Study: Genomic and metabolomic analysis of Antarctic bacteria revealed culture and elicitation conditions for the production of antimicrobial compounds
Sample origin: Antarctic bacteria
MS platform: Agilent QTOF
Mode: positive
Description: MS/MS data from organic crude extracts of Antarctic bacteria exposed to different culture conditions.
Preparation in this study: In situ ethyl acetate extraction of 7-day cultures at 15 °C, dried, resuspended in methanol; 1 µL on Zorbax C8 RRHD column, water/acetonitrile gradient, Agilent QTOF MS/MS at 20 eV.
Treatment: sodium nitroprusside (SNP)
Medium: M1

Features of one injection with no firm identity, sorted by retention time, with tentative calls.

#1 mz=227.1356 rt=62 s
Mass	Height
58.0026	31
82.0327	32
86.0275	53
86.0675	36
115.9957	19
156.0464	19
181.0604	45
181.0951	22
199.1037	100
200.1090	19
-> Best ion formula, uncertain: C11H19N2O3+. This scan alone may not settle the call.

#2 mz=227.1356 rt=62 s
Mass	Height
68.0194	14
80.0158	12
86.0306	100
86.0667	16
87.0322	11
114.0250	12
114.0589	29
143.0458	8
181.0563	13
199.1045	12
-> Best ion formula, uncertain: C11H19N2O3+. This scan alone may not settle the call. Much of the strong signal is not assigned to this ion.

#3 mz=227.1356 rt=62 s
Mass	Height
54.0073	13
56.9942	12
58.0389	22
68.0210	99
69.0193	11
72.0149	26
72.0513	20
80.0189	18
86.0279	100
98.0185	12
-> Best ion formula, uncertain: C11H19N2O3+. This scan alone may not settle the call. Much of the strong signal is not assigned to this ion.

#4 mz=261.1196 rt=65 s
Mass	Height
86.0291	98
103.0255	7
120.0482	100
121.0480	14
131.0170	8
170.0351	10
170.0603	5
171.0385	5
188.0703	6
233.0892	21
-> Best ion formula, uncertain: C14H17N2O3+. This scan alone may not settle the call.

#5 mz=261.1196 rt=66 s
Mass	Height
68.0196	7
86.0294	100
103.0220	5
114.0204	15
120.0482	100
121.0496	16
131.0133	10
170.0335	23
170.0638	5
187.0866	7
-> Best ion formula, uncertain: C14H17N2O3+. This scan alone may not settle the call. Much of the strong signal is not assigned to this ion.

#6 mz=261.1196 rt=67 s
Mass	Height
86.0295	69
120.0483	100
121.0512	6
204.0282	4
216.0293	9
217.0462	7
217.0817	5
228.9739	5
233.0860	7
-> Ion formula C14H17N2O3+; adduct and structure open. This scan alone may not settle the call.

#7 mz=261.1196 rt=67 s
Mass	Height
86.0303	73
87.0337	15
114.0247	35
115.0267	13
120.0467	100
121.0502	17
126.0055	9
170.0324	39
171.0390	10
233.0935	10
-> Best ion formula, uncertain: C14H17N2O3+. This scan alone may not settle the call. Much of the strong signal is not assigned to this ion.

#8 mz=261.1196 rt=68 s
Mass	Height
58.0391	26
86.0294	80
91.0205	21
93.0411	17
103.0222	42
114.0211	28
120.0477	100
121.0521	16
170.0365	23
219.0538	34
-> Ion formula C14H17N2O3+; adduct and structure open. This scan alone may not settle the call. Much of the strong signal is not assigned to this ion.

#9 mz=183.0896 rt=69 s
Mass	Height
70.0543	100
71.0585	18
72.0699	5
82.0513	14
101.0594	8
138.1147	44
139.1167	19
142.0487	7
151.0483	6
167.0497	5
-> Ion formula C12H11N2+; adduct and structure open. This scan alone may not settle the call. Much of the strong signal is not assigned to this ion.

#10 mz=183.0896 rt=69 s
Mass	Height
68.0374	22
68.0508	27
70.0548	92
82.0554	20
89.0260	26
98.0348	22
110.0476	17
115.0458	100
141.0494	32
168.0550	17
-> Ion formula C12H11N2+; adduct and structure open. This scan alone may not settle the call. Much of the strong signal is not assigned to this ion.

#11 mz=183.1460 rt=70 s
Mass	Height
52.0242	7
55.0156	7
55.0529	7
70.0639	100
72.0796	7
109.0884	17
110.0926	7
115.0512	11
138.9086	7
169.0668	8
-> By mass alone: 72.0796 C4H10N+, 70.0639 C4H8N+, 55.0529 C4H7+.

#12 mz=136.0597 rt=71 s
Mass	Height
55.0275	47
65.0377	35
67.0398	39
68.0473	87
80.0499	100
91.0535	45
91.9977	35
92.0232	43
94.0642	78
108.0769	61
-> By mass alone: 55.0275 C2H3N2+.

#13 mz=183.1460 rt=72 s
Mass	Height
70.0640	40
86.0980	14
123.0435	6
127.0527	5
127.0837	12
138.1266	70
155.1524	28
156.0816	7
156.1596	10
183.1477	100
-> Mass differences fit CO to 155.1524, C4H8 to 127.0837. By mass alone: 155.1524 C9H19N2+.

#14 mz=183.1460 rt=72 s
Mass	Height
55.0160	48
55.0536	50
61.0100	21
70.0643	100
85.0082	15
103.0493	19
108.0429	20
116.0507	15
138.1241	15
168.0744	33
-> Mass differences fit CH3NO to 138.1241. By mass alone: 55.0160 C3H3O+.

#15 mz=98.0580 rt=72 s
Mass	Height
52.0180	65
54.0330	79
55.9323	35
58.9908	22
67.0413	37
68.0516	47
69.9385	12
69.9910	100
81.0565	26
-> By mass alone: 54.0330 C3H4N+, 52.0180 C3H2N+.

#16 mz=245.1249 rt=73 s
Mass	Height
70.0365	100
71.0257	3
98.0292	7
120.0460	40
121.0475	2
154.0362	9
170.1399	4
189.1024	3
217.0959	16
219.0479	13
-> Best ion formula, uncertain: C14H17N2O2+. This scan alone may not settle the call.

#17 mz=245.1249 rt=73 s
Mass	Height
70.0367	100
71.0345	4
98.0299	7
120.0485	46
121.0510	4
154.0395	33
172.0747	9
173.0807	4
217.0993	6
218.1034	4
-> Best ion formula, uncertain: C14H17N2O2+. This scan alone may not settle the call. Much of the strong signal is not assigned to this ion.

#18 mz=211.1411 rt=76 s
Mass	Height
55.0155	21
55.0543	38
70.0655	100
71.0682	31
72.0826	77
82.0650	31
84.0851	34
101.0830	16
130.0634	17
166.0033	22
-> C11H19N2O2+; most likely C11H18N2O2 as [M+H]+. No structure assigned. This scan alone may not settle the call. Estimated probability 0.76.
Peak assignments: 130.0634 C9H8N+ | 82.0650 C5H8N+ | 70.0655 C4H8N+ | 55.0543 C4H7+
Chance of each structure for C11H18N2O2 [M+H]+: Cyclo(proline-leucine), CC(C)CC1NC(=O)C2CCCN2C1=O, p=0.14 | not listed, p=0.86

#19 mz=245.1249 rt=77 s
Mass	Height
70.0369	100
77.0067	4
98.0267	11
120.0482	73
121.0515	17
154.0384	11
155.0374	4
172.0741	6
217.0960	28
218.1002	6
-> Best ion formula, uncertain: C14H17N2O2+. This scan alone may not settle the call.

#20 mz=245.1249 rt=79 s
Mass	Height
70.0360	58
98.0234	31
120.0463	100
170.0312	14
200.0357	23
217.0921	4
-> Best ion formula, uncertain: C14H17N2O2+. This scan alone may not settle the call.

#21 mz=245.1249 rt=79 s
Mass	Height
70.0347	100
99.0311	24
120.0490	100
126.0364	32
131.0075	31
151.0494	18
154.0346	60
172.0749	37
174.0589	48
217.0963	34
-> Best ion formula, uncertain: C14H17N2O2+. This scan alone may not settle the call. Much of the strong signal is not assigned to this ion.

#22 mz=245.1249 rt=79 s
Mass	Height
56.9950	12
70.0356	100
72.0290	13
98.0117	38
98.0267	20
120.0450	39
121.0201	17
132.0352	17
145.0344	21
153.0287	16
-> Best ion formula, uncertain: C14H17N2O2+. This scan alone may not settle the call. Much of the strong signal is not assigned to this ion.

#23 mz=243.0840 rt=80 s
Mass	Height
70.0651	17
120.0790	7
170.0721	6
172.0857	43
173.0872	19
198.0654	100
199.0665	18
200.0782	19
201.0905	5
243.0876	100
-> Likely lumichrome, Cc1cc2nc3[nH]c(=O)[nH]c(=O)c3nc2cc1C or a close isomer (C12H10N4O2, [M+H]+). This scan alone may not settle the call. Estimated probability 0.75.
Peak assignments: 243.0876 precursor | 198.0654 C11H8N3O+ | 172.0857 C10H10N3+
Chance of each structure for C12H10N4O2 [M+H]+: lumichrome, Cc1cc2nc3[nH]c(=O)[nH]c(=O)c3nc2cc1C, p=0.47 | 6,8-dimethyl-1H-benzo[g]pteridine-2,4-dione, Cc1cc(C)c2nc3c(=O)[nH]c(=O)[nH]c3nc2c1, p=0.03 | not listed, p=0.50

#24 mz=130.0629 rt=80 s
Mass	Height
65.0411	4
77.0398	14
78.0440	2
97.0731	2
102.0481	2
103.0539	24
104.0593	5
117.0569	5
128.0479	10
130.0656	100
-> C9H8N+; most likely C9H7N as [M+H]+. No structure assigned. Estimated probability 0.83.
Peak assignments: 130.0656 precursor | 103.0539 C8H7+ | 77.0398 C6H5+
Chance of each structure: Isoquinoline, c1ccc2cnccc2c1 as [M+H]+, p=0.31 | Quinoline, c1ccc2ncccc2c1 as [M+H]+, p=0.08 | Indole-3-carbinol, OCc1c[nH]c2ccccc12 as [M+H-H2O]+, p=0.07 | not listed, p=0.54

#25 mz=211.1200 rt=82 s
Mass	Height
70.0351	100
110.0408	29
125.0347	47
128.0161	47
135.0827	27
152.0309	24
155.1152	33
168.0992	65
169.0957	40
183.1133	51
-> Best ion formula, uncertain: C14H15N2+. This scan alone may not settle the call.

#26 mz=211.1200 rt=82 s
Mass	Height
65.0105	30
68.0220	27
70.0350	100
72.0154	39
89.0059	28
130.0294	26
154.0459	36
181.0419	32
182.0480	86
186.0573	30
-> Best ion formula, uncertain: C14H15N2+. This scan alone may not settle the call. Much of the strong signal is not assigned to this ion.

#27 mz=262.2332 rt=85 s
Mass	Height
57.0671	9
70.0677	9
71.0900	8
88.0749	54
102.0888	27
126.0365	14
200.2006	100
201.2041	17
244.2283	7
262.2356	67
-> No confident match or formula.

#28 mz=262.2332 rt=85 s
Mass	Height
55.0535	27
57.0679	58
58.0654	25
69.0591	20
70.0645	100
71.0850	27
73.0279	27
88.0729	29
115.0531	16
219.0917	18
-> By mass alone: 71.0850 C5H11+, 58.0654 C3H8N+, 55.0535 C4H7+.

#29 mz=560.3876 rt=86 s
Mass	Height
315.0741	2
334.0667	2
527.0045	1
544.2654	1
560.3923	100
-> Best ion formula, uncertain: C33H54NO6+. This scan alone may not settle the call.

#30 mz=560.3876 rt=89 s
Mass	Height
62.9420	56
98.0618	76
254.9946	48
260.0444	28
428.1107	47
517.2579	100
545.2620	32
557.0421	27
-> Best ion formula, uncertain: C33H54NO6+. This scan alone may not settle the call.

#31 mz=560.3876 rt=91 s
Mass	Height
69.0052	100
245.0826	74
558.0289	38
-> Best ion formula, uncertain: C33H54NO6+. This scan alone may not settle the call.

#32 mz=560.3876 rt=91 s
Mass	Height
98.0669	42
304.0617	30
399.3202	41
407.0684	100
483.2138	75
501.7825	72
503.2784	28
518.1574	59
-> Best ion formula, uncertain: C33H54NO6+. This scan alone may not settle the call.

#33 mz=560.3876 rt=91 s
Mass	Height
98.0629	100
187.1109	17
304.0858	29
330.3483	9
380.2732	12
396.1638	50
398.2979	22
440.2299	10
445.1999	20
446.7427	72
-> Best ion formula, uncertain: C33H54NO6+. This scan alone may not settle the call.

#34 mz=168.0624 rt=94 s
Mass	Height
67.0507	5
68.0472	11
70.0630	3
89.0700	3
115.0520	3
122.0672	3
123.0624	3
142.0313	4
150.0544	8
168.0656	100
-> By mass alone: 89.0700 C3H9N2O+.
